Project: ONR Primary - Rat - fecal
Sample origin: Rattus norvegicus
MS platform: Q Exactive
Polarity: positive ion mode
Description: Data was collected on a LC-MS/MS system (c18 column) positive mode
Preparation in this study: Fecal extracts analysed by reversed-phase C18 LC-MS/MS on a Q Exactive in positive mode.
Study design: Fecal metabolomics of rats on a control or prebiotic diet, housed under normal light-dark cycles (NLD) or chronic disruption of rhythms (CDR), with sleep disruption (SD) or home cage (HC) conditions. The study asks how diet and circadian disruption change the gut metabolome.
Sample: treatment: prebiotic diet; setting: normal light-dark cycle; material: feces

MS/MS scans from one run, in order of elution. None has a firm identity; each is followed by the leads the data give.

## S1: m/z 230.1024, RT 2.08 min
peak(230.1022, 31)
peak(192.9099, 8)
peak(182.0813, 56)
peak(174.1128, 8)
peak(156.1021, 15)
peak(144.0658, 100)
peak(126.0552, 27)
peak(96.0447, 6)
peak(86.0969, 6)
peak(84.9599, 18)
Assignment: Tentative composition C10H16NO5+.
Peak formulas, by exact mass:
- 230.1022 C10H16NO5+ precursor
- 182.0813 C9H12NO3+ loss of CH4O2
- 174.1128 C8H16NO3+ loss of C2O2
- 156.1021 C8H14NO2+ loss of C2H2O3
- 144.0658 C6H10NO3+ loss of C4H6O2
- 126.0552 C6H8NO2+ loss of C4H8O3
- 96.0447 C5H6NO+ loss of C5H10O4
- 86.0969 C5H12N+ loss of C5H4O5

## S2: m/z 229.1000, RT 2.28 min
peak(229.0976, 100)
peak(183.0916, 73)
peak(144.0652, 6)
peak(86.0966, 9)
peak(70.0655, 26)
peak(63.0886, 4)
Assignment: By mass alone: 86.0966 C5H12N+, 70.0655 C4H8N+. Commonly read as 70.0655 (proline immonium), though other structures fit.

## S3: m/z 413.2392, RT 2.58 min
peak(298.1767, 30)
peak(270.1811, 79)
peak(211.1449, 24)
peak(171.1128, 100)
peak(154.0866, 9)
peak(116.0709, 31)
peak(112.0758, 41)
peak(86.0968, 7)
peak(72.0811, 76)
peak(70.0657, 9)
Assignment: Tentative composition C19H33N4O6+. Another ion of the same compound would help confirm this.
Peak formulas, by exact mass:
- 298.1767 C14H24N3O4+ loss of C5H9NO2
- 270.1811 C13H24N3O3+ loss of C6H9NO3
- 211.1449 C11H19N2O2+
- 171.1128 C8H15N2O2+
- 154.0866 C8H12NO2+
- 116.0709 C5H10NO2+
- 112.0758 C6H10NO+
- 86.0968 C5H12N+
- 72.0811 C4H10N+
- 70.0657 C4H8N+

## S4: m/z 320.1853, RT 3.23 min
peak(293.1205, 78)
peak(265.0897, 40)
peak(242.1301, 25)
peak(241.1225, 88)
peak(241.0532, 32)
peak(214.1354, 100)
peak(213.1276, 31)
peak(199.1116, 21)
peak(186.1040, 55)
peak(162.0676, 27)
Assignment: Tentative composition C18H26NO4+.
Peak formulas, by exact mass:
- 242.1301 C16H18O2+•
- 241.1225 C16H17O2+ loss of C2H9NO2
- 214.1354 C15H18O+•
- 213.1276 C15H17O+ loss of C3H9NO3
- 199.1116 C14H15O+ loss of C4H11NO3
- 186.1040 C13H14O+•
- 162.0676 C10H10O2+•

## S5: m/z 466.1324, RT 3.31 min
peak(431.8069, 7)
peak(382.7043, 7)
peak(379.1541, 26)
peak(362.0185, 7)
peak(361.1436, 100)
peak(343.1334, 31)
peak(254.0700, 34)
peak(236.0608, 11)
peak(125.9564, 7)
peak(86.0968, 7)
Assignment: By mass alone: 86.0968 C5H12N+.

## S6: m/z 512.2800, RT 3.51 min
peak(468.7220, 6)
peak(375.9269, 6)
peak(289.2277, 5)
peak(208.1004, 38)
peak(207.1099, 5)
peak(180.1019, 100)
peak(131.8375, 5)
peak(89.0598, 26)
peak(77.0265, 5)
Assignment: Tentative composition C25H42N3O6S+.
Peak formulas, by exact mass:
- 289.2277 C18H29N2O+
- 208.1004 C8H18NO3S+
- 180.1019 C10H14NO2+

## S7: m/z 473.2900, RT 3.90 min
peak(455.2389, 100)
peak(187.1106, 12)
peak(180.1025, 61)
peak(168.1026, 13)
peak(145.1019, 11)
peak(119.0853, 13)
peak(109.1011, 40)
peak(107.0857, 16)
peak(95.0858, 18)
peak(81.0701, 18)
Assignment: By mass alone: 168.1026 C9H14NO2+, 145.1019 C11H13+, 119.0853 C9H11+, 109.1011 C8H13+, 107.0857 C8H11+, 95.0858 C7H11+, 81.0701 C6H9+.

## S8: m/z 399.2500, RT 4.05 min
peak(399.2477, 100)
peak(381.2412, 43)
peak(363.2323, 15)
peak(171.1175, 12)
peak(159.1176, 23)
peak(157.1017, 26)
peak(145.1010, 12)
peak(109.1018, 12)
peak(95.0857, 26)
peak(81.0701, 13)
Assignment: Ranked ion formulas (unconfirmed): C18H40O7P+, score 0.67; C23H36NaO4+, score 0.20. The first would be C18H39O7P as [M+H]+. If C18H40O7P+: fragments: 381.2412 C18H38O6P+, 171.1175 C13H15+, 159.1176 C12H15+, 157.1017 C12H13+, 145.1010 C11H13+, 109.1018 C8H13+, 95.0857 C7H11+, 81.0701 C6H9+. Neutral losses: H2O to 381.2412.

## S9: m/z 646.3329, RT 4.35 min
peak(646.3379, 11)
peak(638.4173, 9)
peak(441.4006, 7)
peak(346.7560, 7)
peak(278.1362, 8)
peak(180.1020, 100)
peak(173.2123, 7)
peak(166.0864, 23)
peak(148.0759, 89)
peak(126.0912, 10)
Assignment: Ranked ion formulas (unconfirmed): C31H53NO11P+, score 0.09.

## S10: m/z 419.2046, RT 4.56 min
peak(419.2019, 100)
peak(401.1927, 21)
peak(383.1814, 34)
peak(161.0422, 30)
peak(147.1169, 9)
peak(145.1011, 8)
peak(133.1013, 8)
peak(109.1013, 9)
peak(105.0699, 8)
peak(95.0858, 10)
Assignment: By mass alone: 147.1169 C11H15+, 145.1011 C11H13+, 133.1013 C10H13+, 109.1013 C8H13+, 105.0699 C8H9+, 95.0858 C7H11+.

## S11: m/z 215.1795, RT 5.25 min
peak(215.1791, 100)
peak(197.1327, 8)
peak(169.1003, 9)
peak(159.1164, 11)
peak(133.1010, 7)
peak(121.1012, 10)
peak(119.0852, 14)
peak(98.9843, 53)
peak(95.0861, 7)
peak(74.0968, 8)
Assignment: Ion formula C16H23+; adduct and structure open. This scan alone may not settle the call.

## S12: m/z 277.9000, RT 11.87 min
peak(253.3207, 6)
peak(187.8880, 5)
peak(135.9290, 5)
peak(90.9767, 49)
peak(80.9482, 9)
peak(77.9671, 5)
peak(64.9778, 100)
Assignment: Likely inorganic or metal-containing ion.
